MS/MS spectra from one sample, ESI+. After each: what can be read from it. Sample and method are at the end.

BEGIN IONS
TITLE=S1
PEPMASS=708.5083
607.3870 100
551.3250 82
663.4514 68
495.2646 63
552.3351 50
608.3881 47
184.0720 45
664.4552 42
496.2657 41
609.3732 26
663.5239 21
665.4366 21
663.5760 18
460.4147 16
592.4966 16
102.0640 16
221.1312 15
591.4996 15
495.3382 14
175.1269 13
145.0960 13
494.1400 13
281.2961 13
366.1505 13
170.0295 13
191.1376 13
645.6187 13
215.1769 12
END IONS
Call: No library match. Formula: undetermined. Precursor loses C2H7N to 663.4514. By mass alone: 145.0960 C6H13N2O2+. RT = 12.9 min

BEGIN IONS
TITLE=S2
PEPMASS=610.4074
425.3975 100 C27H53O3+
426.4015 42
184.0711 41
173.0222 30
577.5143 30
578.5159 21
438.3920 19 C27H52NO3+
88.0331 18
439.3956 17
608.5973 17
313.2713 14 C19H37O3+
111.1165 14 C8H15+
97.1033 14
413.4829 13
108.0875 13
392.3998 12
393.3889 12
226.9880 12
427.4005 12
608.5548 12
610.4099 12 precursor
426.4533 12
346.3323 11 C20H44NO3+
146.9848 11 C4H4O4P+
339.2895 11 C21H39O3+
110.0995 11
260.0530 11
505.3090 11
END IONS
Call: Tentatively the lipid PS O-24:0 (C30H60NO9P, [M+H]+). RT = 13.2 min

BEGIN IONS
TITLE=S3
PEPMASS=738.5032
164.0078 100 C2H8NNaO4P+
597.4786 48
184.0730 44
738.5040 37 precursor
575.5012 32
695.4630 30 C37H69NaO8P+ (loss of C2H5N)
601.5132 25 C37H70NaO4+
120.9651 24
670.6008 24
599.4973 23 C37H68NaO4+
186.0729 22 C6H13NNaO4+
551.3320 21
617.5130 20 C37H70NaO5+
672.6203 20
618.5106 19 C38H68NO5+
674.6098 19
598.4951 18
576.5027 17
696.4612 17 C36H68NNaO8P+ (loss of C3H6)
641.5139 16
313.2689 16
51.0328 15
440.2244 15
99.9705 14
109.0943 13
412.2953 13
142.0975 13
150.1346 13
END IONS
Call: Ion formula probably C39H74NNaO8P+. RT = 13.1 min

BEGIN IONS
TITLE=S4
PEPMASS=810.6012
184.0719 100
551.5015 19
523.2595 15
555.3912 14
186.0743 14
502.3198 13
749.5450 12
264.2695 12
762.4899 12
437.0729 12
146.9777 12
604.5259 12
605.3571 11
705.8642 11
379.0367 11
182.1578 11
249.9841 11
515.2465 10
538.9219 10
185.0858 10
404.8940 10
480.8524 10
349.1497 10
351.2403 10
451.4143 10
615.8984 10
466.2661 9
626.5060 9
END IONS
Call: Probably PC 38:4, C46H84NO8P, as [M+H]+. RT = 13.4 min

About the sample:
Source given for the study: Homo sapiens
Acquired on: maXis
Preparation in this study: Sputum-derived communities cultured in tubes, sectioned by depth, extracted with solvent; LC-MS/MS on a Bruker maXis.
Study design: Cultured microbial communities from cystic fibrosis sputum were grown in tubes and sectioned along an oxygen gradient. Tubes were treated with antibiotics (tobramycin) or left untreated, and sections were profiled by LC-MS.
Material: sputum culture section
Treatment: tobramycin
Study: 3D WinCF Tubes
MassIVE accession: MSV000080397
